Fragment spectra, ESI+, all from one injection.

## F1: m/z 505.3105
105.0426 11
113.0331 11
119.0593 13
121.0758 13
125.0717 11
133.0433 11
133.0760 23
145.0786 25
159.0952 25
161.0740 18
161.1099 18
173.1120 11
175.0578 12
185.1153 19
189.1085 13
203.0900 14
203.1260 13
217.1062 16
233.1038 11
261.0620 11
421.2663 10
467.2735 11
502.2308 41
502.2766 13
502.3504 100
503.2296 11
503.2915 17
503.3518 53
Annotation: By mass alone: 133.0760 C8H9N2+, 121.0758 C7H9N2+. Elutes at 192 s.

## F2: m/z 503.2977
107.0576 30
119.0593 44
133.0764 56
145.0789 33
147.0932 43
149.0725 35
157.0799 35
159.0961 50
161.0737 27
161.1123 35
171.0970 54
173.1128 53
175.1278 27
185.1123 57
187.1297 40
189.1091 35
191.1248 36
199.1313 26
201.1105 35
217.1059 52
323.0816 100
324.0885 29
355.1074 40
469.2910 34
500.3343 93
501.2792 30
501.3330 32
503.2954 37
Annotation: By mass alone: 133.0764 C8H9N2+. Elutes at 204 s.

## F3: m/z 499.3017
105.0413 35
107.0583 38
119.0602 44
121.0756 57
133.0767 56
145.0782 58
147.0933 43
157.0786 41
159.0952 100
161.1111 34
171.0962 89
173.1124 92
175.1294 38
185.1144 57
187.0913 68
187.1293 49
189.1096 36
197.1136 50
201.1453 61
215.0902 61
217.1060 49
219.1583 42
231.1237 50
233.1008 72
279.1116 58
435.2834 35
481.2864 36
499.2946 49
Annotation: By mass alone: 121.0756 C7H9N2+, 119.0602 C7H7N2+. Elutes at 210 s.

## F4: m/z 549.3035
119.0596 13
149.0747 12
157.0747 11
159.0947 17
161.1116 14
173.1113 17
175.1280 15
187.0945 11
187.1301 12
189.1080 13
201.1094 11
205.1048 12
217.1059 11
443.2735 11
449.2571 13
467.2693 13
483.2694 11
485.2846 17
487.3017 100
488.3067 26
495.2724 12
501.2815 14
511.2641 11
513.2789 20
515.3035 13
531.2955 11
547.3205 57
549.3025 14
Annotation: Tentative composition C28H46NaO9+. A better scan would help confirm this. Elutes at 217 s.

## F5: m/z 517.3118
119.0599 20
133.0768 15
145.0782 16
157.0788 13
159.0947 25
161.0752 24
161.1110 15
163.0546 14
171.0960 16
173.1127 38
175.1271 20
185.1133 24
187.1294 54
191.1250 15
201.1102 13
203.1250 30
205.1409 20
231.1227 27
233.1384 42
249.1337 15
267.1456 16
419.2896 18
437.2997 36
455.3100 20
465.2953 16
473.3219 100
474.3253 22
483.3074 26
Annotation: Precursor loses CO2 to 473.3219. By mass alone: 163.0546 C13H7+, 119.0599 C7H7N2+. Elutes at 217 s.

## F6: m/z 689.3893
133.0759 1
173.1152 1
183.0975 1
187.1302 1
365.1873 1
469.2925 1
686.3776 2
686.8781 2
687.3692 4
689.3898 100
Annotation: Tentative composition C36H58NaO11+. Elutes at 225 s.

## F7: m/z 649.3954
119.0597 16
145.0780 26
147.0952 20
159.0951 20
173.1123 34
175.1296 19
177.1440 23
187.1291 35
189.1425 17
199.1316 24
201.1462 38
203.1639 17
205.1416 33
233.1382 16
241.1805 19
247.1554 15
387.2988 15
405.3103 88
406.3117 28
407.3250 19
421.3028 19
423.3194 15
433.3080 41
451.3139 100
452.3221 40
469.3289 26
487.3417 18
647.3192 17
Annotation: Precursor loses C6H10O5 to 487.3417. Elutes at 225 s.

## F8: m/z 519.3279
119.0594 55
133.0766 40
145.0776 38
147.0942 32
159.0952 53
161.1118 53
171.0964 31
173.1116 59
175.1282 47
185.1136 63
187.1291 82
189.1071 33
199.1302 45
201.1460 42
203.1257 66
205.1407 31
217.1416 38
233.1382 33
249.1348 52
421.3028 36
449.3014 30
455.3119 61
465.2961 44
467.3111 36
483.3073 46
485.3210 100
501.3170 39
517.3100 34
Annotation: Precursor loses H2O to 501.3170, 3 H2O to 465.2961, CH2O2 + H2O to 455.3119. Elutes at 226 s.

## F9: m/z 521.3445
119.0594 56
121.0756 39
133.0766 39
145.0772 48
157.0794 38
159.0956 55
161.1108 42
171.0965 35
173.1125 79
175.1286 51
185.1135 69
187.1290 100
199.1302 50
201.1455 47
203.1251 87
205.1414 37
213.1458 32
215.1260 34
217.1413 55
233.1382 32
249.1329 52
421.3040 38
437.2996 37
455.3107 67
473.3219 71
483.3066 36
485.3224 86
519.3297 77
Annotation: Precursor loses 2 H2O to 485.3224. By mass alone: 121.0756 C7H9N2+. Elutes at 228 s.

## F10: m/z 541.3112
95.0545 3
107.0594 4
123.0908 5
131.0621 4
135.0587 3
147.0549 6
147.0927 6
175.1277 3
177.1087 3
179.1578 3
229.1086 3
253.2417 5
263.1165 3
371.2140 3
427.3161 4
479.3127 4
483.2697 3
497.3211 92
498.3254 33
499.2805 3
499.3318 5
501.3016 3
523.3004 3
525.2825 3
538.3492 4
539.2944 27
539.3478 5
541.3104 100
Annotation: Precursor loses CO2 to 497.3211. By mass alone: 147.0549 C8H7N2O+. Elutes at 230 s.

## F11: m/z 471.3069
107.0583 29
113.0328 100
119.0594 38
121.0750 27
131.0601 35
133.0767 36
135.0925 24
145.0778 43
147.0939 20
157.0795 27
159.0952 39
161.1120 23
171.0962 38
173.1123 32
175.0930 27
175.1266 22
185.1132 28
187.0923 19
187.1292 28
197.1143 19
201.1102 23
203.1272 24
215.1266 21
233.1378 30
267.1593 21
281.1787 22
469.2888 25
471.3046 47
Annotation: By mass alone: 131.0601 C8H7N2+. Elutes at 231 s.

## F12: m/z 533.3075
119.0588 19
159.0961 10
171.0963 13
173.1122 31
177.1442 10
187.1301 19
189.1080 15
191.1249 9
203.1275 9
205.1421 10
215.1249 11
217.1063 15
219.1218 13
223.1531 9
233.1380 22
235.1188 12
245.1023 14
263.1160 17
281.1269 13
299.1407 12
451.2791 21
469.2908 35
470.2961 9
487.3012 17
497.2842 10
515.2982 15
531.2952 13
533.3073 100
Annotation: Precursor loses 2 H2O to 497.2842, CH2O2 to 487.3012, CH2O2 + H2O to 469.2908. Elutes at 232 s.

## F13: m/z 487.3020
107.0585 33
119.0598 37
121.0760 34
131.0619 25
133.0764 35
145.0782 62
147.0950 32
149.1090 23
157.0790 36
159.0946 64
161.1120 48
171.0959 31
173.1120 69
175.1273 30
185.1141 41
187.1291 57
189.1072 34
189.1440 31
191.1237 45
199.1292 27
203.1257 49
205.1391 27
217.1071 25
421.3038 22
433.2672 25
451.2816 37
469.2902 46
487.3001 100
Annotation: Precursor loses H2O to 469.2902. By mass alone: 133.0764 C8H9N2+, 121.0760 C7H9N2+. Elutes at 233 s.

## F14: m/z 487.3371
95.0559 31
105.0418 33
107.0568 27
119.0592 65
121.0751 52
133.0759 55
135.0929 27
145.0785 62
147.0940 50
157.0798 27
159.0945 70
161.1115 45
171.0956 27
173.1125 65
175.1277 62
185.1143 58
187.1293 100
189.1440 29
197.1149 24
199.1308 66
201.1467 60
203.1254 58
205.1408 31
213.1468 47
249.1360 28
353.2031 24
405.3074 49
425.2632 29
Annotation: By mass alone: 133.0759 C8H9N2+. Elutes at 238 s.

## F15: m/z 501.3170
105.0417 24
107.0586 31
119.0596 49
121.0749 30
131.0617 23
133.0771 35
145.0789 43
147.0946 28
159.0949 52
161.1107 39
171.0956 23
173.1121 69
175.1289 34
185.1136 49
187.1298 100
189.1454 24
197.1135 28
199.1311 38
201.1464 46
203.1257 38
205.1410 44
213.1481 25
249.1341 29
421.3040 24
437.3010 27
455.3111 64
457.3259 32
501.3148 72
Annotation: Precursor loses CO2 to 457.3259, CH2O2 to 455.3111, CH2O2 + H2O to 437.3010. Elutes at 240 s.

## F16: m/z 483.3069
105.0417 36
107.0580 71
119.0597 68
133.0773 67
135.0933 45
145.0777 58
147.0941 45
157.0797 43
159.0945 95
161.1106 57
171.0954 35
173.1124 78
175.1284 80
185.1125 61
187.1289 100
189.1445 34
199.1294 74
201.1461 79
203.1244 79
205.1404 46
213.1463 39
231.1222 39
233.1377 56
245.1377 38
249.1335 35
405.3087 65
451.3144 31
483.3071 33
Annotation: No annotation. Elutes at 245 s.

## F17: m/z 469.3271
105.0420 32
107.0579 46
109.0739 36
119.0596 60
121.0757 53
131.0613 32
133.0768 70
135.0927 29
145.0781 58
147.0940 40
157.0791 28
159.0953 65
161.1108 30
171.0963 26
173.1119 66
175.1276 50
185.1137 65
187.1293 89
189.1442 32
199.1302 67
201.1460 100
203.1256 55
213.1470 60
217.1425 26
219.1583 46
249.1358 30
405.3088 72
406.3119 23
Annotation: By mass alone: 121.0757 C7H9N2+. Elutes at 247 s.

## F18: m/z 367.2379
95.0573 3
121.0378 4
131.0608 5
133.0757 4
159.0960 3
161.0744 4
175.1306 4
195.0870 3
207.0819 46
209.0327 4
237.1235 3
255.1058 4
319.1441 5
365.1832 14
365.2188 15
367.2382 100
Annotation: By mass alone: 133.0757 C8H9N2+, 131.0608 C8H7N2+. Elutes at 253 s.

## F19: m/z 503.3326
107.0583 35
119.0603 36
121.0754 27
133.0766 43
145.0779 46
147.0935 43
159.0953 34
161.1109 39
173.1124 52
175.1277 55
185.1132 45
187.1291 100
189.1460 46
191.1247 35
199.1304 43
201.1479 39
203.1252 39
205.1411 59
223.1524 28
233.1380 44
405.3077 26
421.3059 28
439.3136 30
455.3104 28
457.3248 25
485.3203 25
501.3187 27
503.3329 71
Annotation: Precursor loses H2O to 485.3203. By mass alone: 119.0603 C7H7N2+. Elutes at 254 s.

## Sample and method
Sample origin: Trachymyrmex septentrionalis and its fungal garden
MS platform: impact HD
Sample: latitude and longitude as deposited: 35.86 N, 78.76 W; extract: dichloromethane:methanol 2:1; material: fungus garden
Data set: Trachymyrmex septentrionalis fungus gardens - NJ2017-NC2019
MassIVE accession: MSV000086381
